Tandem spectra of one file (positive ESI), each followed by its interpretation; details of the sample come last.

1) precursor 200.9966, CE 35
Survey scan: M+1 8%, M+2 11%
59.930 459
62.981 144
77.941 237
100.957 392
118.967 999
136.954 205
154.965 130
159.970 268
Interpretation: Likely inorganic or metal-containing ion. It comes off at 700 s.

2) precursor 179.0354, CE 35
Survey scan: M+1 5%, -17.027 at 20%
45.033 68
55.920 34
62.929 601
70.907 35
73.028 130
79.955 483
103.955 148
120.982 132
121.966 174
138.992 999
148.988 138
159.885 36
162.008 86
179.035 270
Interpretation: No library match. Formula: undetermined. By mass alone: 73.028 C3H5O2+, 45.033 C2H5O+. It comes off at 700 s.

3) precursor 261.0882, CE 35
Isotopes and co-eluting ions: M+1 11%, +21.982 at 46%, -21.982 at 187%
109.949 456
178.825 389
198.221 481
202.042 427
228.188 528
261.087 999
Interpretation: Composition C8H18N2NaO4S+; not identified further. This ion alone may not settle the call. Some main peaks are unassigned, so the spectrum may be mixed. It comes off at 699 s.

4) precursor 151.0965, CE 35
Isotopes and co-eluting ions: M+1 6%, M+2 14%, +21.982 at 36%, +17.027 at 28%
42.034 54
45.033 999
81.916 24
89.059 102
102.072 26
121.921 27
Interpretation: [M+H]+ of C6H14O4; best candidate, uncertain: Triethylene glycol, OCCOCCOCCO. It comes off at 701 s.
Peak assignments: 45.033 C2H5O+ loss of C4H10O3; 89.059 C4H9O2+ loss of C2H6O2
Candidates for C6H14O4 [M+H]+, with the chance of each: Triethylene glycol, OCCOCCOCCO 0.56; something else 0.44

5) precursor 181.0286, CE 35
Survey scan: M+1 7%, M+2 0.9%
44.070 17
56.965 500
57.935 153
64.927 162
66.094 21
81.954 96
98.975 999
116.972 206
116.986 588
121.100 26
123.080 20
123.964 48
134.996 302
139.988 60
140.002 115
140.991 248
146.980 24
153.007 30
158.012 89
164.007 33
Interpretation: Likely inorganic or metal-containing ion. It comes off at 700 s.

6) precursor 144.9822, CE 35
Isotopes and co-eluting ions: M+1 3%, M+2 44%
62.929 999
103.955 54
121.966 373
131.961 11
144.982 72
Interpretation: Likely inorganic or metal-containing ion. It comes off at 699 s.

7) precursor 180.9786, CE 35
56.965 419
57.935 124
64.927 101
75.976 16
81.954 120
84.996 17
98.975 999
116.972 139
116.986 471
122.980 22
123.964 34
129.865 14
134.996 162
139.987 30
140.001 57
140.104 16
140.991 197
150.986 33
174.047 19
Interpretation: Likely inorganic or metal-containing ion. The spectrum may be mixed. It comes off at 701 s.

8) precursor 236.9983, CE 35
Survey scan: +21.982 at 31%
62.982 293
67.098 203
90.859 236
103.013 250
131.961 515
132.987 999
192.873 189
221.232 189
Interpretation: Likely inorganic or metal-containing ion. It comes off at 699 s.

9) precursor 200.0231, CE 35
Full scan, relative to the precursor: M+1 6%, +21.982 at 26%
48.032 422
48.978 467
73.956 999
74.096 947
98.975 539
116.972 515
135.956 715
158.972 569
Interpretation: Likely inorganic or metal-containing ion. It comes off at 700 s.

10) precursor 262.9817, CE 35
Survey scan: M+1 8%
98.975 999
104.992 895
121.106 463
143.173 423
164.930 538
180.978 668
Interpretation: Likely inorganic or metal-containing ion. It comes off at 702 s.

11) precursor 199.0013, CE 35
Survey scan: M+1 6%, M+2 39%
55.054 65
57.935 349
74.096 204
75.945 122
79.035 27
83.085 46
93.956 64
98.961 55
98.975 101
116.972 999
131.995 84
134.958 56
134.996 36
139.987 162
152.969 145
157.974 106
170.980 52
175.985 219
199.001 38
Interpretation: Likely inorganic or metal-containing ion. It comes off at 699 s.

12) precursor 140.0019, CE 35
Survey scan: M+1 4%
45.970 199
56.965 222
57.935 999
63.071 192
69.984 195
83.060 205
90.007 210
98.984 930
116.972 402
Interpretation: Likely inorganic or metal-containing ion. It comes off at 702 s.

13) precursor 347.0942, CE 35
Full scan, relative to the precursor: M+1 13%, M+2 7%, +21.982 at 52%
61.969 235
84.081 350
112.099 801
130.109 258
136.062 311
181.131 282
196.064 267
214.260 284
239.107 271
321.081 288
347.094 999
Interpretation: Likely formula C10H22N2O7S2 ([M+H]+, ion C10H23N2O7S2+). A better scan would help confirm this. It comes off at 701 s.
Peak assignments: 84.081 C5H10N+; 136.062 C7H8N2O+•; 196.064 C6H14NO4S+ loss of C4H9NO3S; 347.094 C10H23N2O7S2+ (precursor)
Candidates for C10H22N2O7S2 [M+H]+, with the chance of each: O=S(=O)(O)CCOCCN1CCN(CCS(=O)(=O)O)CC1 (in silico) 0.19; O=S(=O)(O)CCOS(=O)(=O)CCN1CCN(CCO)CC1 0.05; something else 0.76

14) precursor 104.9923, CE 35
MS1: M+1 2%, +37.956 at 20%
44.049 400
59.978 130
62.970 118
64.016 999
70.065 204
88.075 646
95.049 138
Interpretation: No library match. Formula: undetermined. It comes off at 700 s.

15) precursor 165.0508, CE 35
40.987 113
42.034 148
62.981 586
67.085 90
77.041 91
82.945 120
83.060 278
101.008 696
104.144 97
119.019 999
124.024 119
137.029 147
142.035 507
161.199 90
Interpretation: Probably not a sample metabolite as such: magnesium adduct ion, MgC6H9N2O2+. The spectrum may be mixed. It comes off at 702 s.

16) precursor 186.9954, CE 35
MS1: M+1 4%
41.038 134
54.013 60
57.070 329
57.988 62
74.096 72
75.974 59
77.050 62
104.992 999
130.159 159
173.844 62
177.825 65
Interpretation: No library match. Formula: undetermined. It comes off at 700 s.

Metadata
Source: Homo sapiens
Acquired on: Thermo Orbitrap Fusion Lumos Tribrid
Study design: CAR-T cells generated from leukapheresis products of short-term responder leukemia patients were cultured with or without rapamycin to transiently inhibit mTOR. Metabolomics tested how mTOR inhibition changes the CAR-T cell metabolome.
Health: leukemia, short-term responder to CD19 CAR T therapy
Material: CAR-T cells
Treatment: untreated control
Method: HILIC positive mode
Data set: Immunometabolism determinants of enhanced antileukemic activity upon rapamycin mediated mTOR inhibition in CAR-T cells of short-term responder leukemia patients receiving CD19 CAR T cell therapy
